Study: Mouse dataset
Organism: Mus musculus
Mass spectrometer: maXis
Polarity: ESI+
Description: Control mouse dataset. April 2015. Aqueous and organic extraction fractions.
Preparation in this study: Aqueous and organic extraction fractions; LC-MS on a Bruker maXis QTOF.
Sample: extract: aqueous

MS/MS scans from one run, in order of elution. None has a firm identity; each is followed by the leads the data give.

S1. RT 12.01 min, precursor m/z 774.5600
> 20 %:
184.074 [C12H10NO+]
5–20 %:
118.069 149.127 184.204 [C12H26N+] 185.075 264.267 [C18H34N+] 385.916 387.454 407.731 495.416 [C27H60O5P+] 576.205 612.637 617.504 [C39H70O3P+] 756.554 [C42H79NO8P+ (H2O lost)] 772.540
≤ 5 %:
125.002 129.100 149.008 [C4H5O6+] 149.913 239.034 383.963 432.812 464.894 469.195 483.542 501.701 519.586 [C37H75+] 542.229 588.384 628.361 637.334 639.335 739.680 742.997 756.626 757.566
-> Likely the lipid PC 34:2;O (C42H80NO9P, [M+H]+). (p = 0.74)

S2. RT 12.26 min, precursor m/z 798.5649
> 20 %:
184.073 [C5H15NO4P+]
5–20 %:
98.984 [H4O4P+] 124.996 131.084 [C10H11+] 139.071 173.134 183.988 185.077 219.198 291.813 292.082 [C14H14NO6+] 318.664 323.246 327.223 373.741 399.180 437.312 463.338 [C28H47O5+] 489.588 493.219 502.361 [C27H53NO5P+] 518.829 545.716 588.057 613.489 [C36H70O5P+] 641.519 686.700 716.941 737.459 739.540 780.558 781.553 782.558 783.601 796.531 798.554 [C44H81NO9P+ precursor]
-> Likely formula C44H80NO9P ([M+H]+, ion C44H81NO9P+). Likely class: Glycerophospholipids. (p = 0.77)

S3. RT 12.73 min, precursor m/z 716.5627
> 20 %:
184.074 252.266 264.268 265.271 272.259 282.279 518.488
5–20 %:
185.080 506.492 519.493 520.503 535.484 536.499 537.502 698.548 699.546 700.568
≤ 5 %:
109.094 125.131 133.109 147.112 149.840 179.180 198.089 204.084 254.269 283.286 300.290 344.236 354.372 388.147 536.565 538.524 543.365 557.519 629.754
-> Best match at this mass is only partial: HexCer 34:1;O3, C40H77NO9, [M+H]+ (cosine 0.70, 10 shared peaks). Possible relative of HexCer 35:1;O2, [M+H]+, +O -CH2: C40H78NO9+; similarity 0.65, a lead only. Formula candidates: C40H79NO7P+ (score 0.17, explains 85%). Losses from the precursor: C6H12O6 to 536.499.

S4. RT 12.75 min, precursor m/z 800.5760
> 20 %:
184.073 [C5H15NO4P+]
5–20 %:
124.998 [C2H6O4P+] 185.075 354.219 361.271 [C23H37O3+] 460.207 [C21H35NO8P+] 518.262 784.582 800.571
≤ 5 %:
98.984 101.064 129.046 151.119 155.002 155.829 186.078 202.160 252.268 264.264 265.988 284.013 290.996 292.024 342.315 386.279 387.288 [C25H39O3+] 431.136 539.503 548.792 565.000 628.596 632.349 641.541 655.412 791.603 798.569
-> Likely the lipid PC 36:3;O (C44H82NO9P, [M+H]+). (p = 0.74)

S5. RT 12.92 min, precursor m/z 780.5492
> 20 %:
184.073 [C5H15NO4P+]
5–20 %:
146.983 [C4H4O4P+] 185.076 780.556 [C44H79NO8P+ precursor]
≤ 5 %:
595.469
-> Likely formula C44H78NO8P ([M+H]+, ion C44H79NO8P+). Likely class: Glycerophospholipids. A better scan would help confirm this. (p = 0.89)

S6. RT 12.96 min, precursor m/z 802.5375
> 20 %:
184.074
5–20 %:
121.101 [C9H13+] 389.304 [C25H41O3+] 619.456 620.466 [C40H62NO4+] 743.460 [C43H68O8P+ (C3H9N lost)] 800.575 802.547
≤ 5 %:
104.110 146.974 185.080 189.164 230.106 233.941 263.056 264.264 324.894 385.272 436.667 454.720 482.077 485.145 487.224 509.788 512.876 514.859 597.481 621.460 621.492 662.609 665.512 744.456 784.587 786.625
-> Best ion formula, uncertain: C46H77NO8P+. (p = 0.74)

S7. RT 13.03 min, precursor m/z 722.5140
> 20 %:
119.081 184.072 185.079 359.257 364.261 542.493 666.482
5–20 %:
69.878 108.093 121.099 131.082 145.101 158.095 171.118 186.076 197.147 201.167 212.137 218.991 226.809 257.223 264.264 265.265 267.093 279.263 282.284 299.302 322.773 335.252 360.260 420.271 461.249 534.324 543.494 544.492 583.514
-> Best ion formula, uncertain: C41H73NO7P+.

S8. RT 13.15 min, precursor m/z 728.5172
> 20 %:
146.982 184.072 [C5H15NO4P+] 666.464
5–20 %:
81.914 109.107 111.078 138.094 151.105 179.180 [C13H23+] 207.174 [C14H23O+] 232.209 239.233 [C16H31O+] 253.283 306.852 340.294 343.229 364.255 392.298 413.206 [C21H34O6P+] 458.181 465.237 518.321 [C26H49NO7P+] 523.471 524.465 [C32H62NO4+] 542.492 [C36H64NO2+] 543.485 [C33H68O3P+] 545.442 587.539 [C39H71O3+] 667.482 668.501 669.437 670.444 [C36H65NO8P+ (C4H10 lost)] 674.482 [C40H69NO5P+ (3 H2O lost)] 700.989 704.973 725.548
-> Likely the lipid PC 32:3 (C40H74NO8P, [M+H]+). A better scan would help confirm this. (p = 0.71)

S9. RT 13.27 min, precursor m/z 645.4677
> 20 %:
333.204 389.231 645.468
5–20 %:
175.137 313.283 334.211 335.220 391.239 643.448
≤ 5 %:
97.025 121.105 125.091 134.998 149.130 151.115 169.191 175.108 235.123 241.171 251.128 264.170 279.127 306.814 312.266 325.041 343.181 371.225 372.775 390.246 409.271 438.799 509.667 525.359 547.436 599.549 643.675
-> Best ion formula, uncertain: C37H66NaO7+.

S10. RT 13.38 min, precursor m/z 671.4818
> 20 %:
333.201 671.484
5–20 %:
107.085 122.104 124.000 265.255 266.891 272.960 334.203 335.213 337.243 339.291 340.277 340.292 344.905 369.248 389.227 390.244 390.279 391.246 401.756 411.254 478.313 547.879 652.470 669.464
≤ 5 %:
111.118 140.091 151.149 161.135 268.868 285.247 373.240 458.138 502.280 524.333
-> Fragments with one fitting formula: 140.091 C5H10N5+, 107.085 C8H11+.

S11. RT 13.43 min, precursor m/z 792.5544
> 20 %:
184.073 651.536 652.539 [C39H75NO4P+] 780.551
5–20 %:
95.089 109.101 [C8H13+] 132.125 141.070 145.095 146.983 [C4H4O4P+] 151.146 [C11H19+] 166.063 174.977 [C5H4O5P+] 184.112 [C13H14N+] 185.079 186.000 186.081 248.128 [C14H18NO3+] 265.249 [C18H33O+] 267.270 282.277 [C18H36NO+] 300.294 361.004 386.282 425.268 [C27H37O4+] 449.308 464.323 503.338 534.812 556.338 [C29H51NO7P+] 609.461 610.572 611.574 [C42H75O2+] 648.536 649.535 788.487
-> Best ion formula, uncertain: C45H79NO8P+. Likely class: Glycerophospholipids. (p = 0.74)

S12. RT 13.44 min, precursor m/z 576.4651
> 20 %:
104.999 [C3H5O2S+] 123.007 345.206 346.210
5–20 %:
89.005 [C3H5OS+] 97.070 106.992 107.017 111.026 [C6H7S+] 113.135 115.966 124.002 127.147 [C9H19+] 159.011 161.062 [C7H13O2S+] 167.178 [C12H23+] 169.193 [C12H25+] 175.082 177.019 185.186 238.108 [C9H20NO4S+] 241.209 273.187 [C15H29O2S+] 274.181 [C14H28NO2S+] 291.208 293.191 [C18H29OS+] 309.329 325.206 363.208 420.263 433.864 531.410 545.943 573.399 573.509 573.561
-> Best ion formula, uncertain: C32H66NO5S+. (p = 0.55)

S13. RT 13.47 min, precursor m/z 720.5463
> 20 %:
184.072 [C5H15NO4P+] 185.074 361.272 [C23H37O3+] 577.512 [C37H69O4+]
5–20 %:
101.054 123.128 135.001 149.098 170.195 175.035 [C3H12O6P+] 184.126 185.102 191.176 201.160 203.182 239.234 [C16H31O+] 245.227 266.290 279.264 282.279 [C18H36NO+] 313.272 [C19H37O3+] 364.266 381.292 412.321 438.782 445.297 455.296 479.323 510.305 533.331 553.376 578.511 [C36H68NO4+] 582.495 [C35H69NO3P+] 642.771 717.503 720.549 [C39H79NO8P+ precursor]
-> Best ion formula, uncertain: C39H79NO8P+. Likely class: Glycerophospholipids. A better scan would help confirm this. (p = 0.86)

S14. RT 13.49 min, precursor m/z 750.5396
> 20 %:
109.100 [C8H13+] 112.054 119.086 [C9H11+] 146.981 164.005 184.073 [C5H15NO4P+] 287.232 359.252 361.276 [C26H35N+•] 362.277 387.284 [C25H39O3+] 388.298 [C28H38N+] 389.298 390.274 571.481 609.530 [C38H74O3P+] 611.544 612.544
5–20 %:
121.101 [C9H13+] 130.084 149.092 149.132 [C11H17+] 175.144 185.074 203.179 [C15H23+] 279.270 287.276 292.297 [C20H38N+] 307.306 385.268 488.443 [C32H58NO2+] 512.659 549.481 [C35H65O4+] 607.507 613.526 [C37H74O4P+] 695.457
-> Best ion formula, uncertain: C43H77NO7P+. Likely class: Glycerophospholipids. (p = 0.83)

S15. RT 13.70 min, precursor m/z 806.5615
> 20 %:
146.982 184.073 [C5H15NO4P+] 806.563 [C46H81NO8P+ precursor]
5–20 %:
185.076 186.073 601.512 [C39H69O4+] 621.479 623.505 624.499 745.479 747.486 [C43H72O8P+ (C3H9N lost)] 803.564 804.554
≤ 5 %:
95.082 107.087 119.083 123.117 [C9H15+] 131.084 191.038 203.183 257.249 524.388 533.317 583.908 602.538 603.536 622.505 625.506 626.911 688.416 748.495 749.503 [C43H74O8P+ (C3H7N lost)] 750.578 761.770 802.571 803.045
-> Likely formula C46H80NO8P ([M+H]+, ion C46H81NO8P+). Likely class: Glycerophospholipids. (p = 0.88)
